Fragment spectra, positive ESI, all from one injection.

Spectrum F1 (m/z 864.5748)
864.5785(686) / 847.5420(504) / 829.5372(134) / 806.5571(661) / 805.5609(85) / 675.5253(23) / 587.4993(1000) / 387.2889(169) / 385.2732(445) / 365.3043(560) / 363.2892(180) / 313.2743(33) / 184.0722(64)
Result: Assigned ions: 365.3043 C23H41O3+, 363.2892 C23H39O3+. The ion is C48H83NO10P+. Observed at 5.5 min.

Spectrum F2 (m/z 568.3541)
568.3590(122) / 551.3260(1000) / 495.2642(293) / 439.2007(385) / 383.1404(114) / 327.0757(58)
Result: Likely formula C34H47O4P ([M+NH4]+, ion C34H51NO4P+). Observed at 5.6 min.
Ranked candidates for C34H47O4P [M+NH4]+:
- bis(2,4-ditert-butylphenyl) phenyl phosphate, CC(C)(C)c1ccc(OP(=O)(Oc2ccccc2)Oc2ccc(C(C)(C)C)cc2C(C)(C)C)c(C(C)(C)C)c1 (0.22)
- CC(C)(C)c1ccc(OP(=O)(Oc2ccc(C(C)(C)C)cc2)Oc2ccc(C(C)(C)C)cc2C(C)(C)C)cc1 (in silico) (0.12)
- not listed (0.66)

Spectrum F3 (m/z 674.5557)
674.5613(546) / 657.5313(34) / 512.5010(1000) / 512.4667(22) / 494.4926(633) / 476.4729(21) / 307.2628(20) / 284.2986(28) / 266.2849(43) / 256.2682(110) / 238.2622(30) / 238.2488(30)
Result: Tentative formulas, best first: C38H76NO8+ (64% of fragment height). Under C38H76NO8+: assigned ions: 512.5010 C32H66NO3+, 494.4926 C32H64NO2+. Losses from the precursor: C6H10O5 to 512.5010, C6H12O6 to 494.4926. Observed at 5.7 min.

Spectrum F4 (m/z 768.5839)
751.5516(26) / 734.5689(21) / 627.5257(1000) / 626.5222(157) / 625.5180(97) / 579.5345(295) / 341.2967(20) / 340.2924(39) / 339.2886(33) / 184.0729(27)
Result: Ion formula probably C44H81NO7P+. What was isolated is the M+2 isotope of that ion. Observed at 6.5 min.

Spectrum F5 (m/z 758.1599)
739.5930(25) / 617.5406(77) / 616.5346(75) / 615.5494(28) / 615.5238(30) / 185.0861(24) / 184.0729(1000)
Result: Unassigned. Observed at 6.6 min.

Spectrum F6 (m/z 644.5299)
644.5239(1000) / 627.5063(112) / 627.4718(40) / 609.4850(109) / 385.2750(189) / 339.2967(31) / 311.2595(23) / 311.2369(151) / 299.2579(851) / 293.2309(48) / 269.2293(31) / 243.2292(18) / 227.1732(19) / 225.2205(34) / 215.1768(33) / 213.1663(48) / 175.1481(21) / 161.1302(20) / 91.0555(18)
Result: Fragment formulas: 609.4850 C40H65O4+, 385.2750 C25H37O3+, 311.2369 C22H31O+, 299.2579 C18H35O3+, 293.2309 C15H33O5+, 225.2205 C15H29O+. Ion formula probably C40H70NO5+. Observed at 7.1 min.

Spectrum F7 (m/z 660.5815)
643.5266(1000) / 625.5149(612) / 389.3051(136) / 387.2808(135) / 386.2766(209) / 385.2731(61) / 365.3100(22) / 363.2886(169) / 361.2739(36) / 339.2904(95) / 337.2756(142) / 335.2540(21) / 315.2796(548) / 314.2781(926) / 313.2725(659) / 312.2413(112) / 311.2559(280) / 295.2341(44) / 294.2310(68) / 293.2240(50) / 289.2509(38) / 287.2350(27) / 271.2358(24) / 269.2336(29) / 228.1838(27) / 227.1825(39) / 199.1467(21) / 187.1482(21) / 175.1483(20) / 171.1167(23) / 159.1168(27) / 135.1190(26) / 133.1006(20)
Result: Ion formula probably C38H78NO7+. This spectrum alone may not be enough to confirm it. Observed at 7.5 min.

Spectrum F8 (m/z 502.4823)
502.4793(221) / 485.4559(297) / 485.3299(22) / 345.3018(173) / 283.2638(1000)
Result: Likely formula C30H60O4 ([M+NH4]+, ion C30H64NO4+). Some main peaks are unassigned, so the spectrum may be mixed. Observed at 7.5 min.

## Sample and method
Organism: Homo sapiens
Study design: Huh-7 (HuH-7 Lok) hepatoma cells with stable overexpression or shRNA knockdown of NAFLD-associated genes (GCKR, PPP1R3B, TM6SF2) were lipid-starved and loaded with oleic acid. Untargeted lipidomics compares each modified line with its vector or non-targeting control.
Genotype: GCKR wild-type overexpression
Material: cultured hepatoma cells
Strain: HuH-7 Lok
Time: 24 h
Treatment: oleic acid 200 uM
Medium: delipidated serum DMEM
Method: positive mode QTOF lipidomics
Study: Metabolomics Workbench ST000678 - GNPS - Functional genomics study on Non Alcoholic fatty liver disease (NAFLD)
